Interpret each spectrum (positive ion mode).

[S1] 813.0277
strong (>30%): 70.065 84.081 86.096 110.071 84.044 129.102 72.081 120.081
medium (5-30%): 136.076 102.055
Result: Fragments with one fitting formula: 136.076 C8H10NO+, 129.102 C6H13N2O+, 120.081 C8H10N+, 110.071 C5H8N3+, 102.055 C4H8NO2+, 86.096 C5H12N+, 84.081 C5H10N+, 84.044 C4H6NO+, 72.081 C4H10N+, 70.065 C4H8N+. Commonly read as 136.076 (tyrosine immonium), 120.081 (phenylalanine immonium), 110.071 (histidine immonium), though other structures fit. No formula scored well. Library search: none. RT 360 s.

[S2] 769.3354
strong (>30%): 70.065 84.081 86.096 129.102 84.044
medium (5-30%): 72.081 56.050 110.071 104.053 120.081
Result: Fragments with one fitting formula: 129.102 C6H13N2O+, 120.081 C8H10N+, 110.071 C5H8N3+, 86.096 C5H12N+, 84.081 C5H10N+, 84.044 C4H6NO+, 72.081 C4H10N+, 70.065 C4H8N+, 56.050 C3H6N+. Commonly read as 110.071 (histidine immonium), 86.096 (leucine or isoleucine immonium), 84.081 (lysine or pipecolate immonium), though other structures fit. No formula scored well. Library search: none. RT 353 s.

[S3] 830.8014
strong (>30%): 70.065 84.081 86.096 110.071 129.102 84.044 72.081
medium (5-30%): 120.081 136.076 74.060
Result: Fragments with one fitting formula: 136.076 C8H10NO+, 129.102 C6H13N2O+, 120.081 C8H10N+, 110.071 C5H8N3+, 86.096 C5H12N+, 84.081 C5H10N+, 84.044 C4H6NO+, 74.060 C3H8NO+, 72.081 C4H10N+, 70.065 C4H8N+. Commonly read as 136.076 (tyrosine immonium), 120.081 (phenylalanine immonium), 110.071 (histidine immonium), though other structures fit. No formula scored well. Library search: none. RT 374 s.

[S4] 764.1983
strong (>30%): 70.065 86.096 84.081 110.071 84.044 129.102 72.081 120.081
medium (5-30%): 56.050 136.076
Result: Fragments with one fitting formula: 136.076 C8H10NO+, 129.102 C6H13N2O+, 120.081 C8H10N+, 110.071 C5H8N3+, 86.096 C5H12N+, 84.081 C5H10N+, 84.044 C4H6NO+, 72.081 C4H10N+, 70.065 C4H8N+, 56.050 C3H6N+. Commonly read as 136.076 (tyrosine immonium), 120.081 (phenylalanine immonium), 110.071 (histidine immonium), though other structures fit. No formula scored well. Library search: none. RT 358 s.

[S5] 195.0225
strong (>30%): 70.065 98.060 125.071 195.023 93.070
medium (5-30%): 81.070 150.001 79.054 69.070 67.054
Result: Losses from the precursor: CH3NO to 150.001. Fragments with one fitting formula: 79.054 C6H7+, 67.054 C5H7+. No formula scored well. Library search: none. RT 7 s.

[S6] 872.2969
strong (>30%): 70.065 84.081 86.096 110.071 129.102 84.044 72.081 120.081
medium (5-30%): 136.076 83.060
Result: Fragments with one fitting formula: 136.076 C8H10NO+, 129.102 C6H13N2O+, 120.081 C8H10N+, 110.071 C5H8N3+, 86.096 C5H12N+, 84.081 C5H10N+, 84.044 C4H6NO+, 83.060 C4H7N2+, 72.081 C4H10N+, 70.065 C4H8N+. Commonly read as 136.076 (tyrosine immonium), 120.081 (phenylalanine immonium), 110.071 (histidine immonium), though other structures fit. No formula scored well. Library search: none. RT 369 s.

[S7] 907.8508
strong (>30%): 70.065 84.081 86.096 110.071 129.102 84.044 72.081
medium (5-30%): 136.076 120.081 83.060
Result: Fragments with one fitting formula: 136.076 C8H10NO+, 129.102 C6H13N2O+, 120.081 C8H10N+, 110.071 C5H8N3+, 86.096 C5H12N+, 84.081 C5H10N+, 84.044 C4H6NO+, 83.060 C4H7N2+, 72.081 C4H10N+, 70.065 C4H8N+. Commonly read as 136.076 (tyrosine immonium), 120.081 (phenylalanine immonium), 110.071 (histidine immonium), though other structures fit. No formula scored well. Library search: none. RT 368 s.

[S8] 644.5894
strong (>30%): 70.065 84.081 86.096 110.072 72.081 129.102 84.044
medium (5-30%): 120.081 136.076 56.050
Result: Fragments with one fitting formula: 136.076 C8H10NO+, 129.102 C6H13N2O+, 120.081 C8H10N+, 110.072 C5H8N3+, 86.096 C5H12N+, 84.081 C5H10N+, 84.044 C4H6NO+, 72.081 C4H10N+, 70.065 C4H8N+, 56.050 C3H6N+. Commonly read as 136.076 (tyrosine immonium), 120.081 (phenylalanine immonium), 110.072 (histidine immonium), though other structures fit. No formula scored well. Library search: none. RT 371 s.

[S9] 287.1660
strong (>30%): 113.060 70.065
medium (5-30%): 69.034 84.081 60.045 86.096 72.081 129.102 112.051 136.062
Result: Fragments with one fitting formula: 113.060 C6H9O2+, 112.051 C4H6N3O+, 86.096 C5H12N+, 84.081 C5H10N+, 72.081 C4H10N+, 70.065 C4H8N+, 69.034 C4H5O+, 60.045 C2H6NO+. Commonly read as 84.081 (lysine or pipecolate immonium), 70.065 (proline immonium), though other structures fit. No formula scored well. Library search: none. RT 94 s.

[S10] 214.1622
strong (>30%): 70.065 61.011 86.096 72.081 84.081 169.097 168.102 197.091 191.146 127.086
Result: Best ion formula, uncertain: C12H24NS+. The call may need more than this one scan. RT 106 s.

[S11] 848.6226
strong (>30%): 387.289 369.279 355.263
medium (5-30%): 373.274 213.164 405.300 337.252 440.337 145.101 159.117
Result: Fragments with one fitting formula: 159.117 C12H15+, 145.101 C11H13+. No formula scored well. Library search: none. RT 171 s.

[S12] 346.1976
strong (>30%): 72.081 [C4H10N+] 86.096 [C5H12N+]
medium (5-30%): 70.065 [C4H8N+] 215.103 [C9H15N2O4+ (loss of C6H13NO2)] 187.108 [C8H15N2O3+ (loss of C7H13NO3)] 84.081 [C5H10N+] 247.129 [C10H19N2O5+ (loss of C5H9NO)] 132.102 [C6H14NO2+] 120.081 [C8H10N+] 201.124 [C9H17N2O3+ (loss of C6H11NO3)]
Result: Best ion formula, uncertain: C15H28N3O6+. Estimated probability 0.69. RT 136 s.

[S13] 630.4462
strong (>30%): 104.107 [C5H14NO+]
medium (5-30%): 571.373 [C29H57NaO7P+ (loss of C3H9N)] 86.096 [C5H12N+] 630.447 [C32H66NNaO7P+ precursor] 146.982 [C2H5NaO4P+] 57.070 [C4H9+]
weak (<5%): 60.081 [C3H10N+] 71.073 425.399 264.269
Result: A weak lead: LPC 24:0, C32H66NO7P, [M+Na]+. Estimated probability 0.53. RT 209 s.

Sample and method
Sample origin: Mus musculus
Mass spectrometer: Q Exactive
Method: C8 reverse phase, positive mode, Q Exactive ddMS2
Time: 89 days post infection
Material: small intestine tissue
Treatment: Trypanosoma cruzi infection
Distance from anus: 25 cm
Health: Chagas disease
Setting: jejunum
Project: Mice GIMap Small-Intestine Positive
